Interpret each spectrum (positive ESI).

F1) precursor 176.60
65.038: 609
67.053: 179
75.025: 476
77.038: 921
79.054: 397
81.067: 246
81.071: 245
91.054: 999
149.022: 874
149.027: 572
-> Unknown. Retention 0 s.

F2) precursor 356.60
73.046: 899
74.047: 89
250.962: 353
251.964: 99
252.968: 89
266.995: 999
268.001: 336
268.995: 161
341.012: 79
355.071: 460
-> Reads as siloxane background ion. A better scan would help confirm this. Estimated probability 0.93. Retention 1 s.

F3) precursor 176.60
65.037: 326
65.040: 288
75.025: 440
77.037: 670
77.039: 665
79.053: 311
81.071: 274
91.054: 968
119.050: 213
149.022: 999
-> Unknown. Retention 1 s.

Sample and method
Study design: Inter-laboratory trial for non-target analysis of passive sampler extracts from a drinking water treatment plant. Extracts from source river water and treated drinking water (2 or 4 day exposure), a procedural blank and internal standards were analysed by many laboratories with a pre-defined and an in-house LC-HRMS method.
Run type: blank
Method: in-house method, reversed-phase LC-HRMS
Accession: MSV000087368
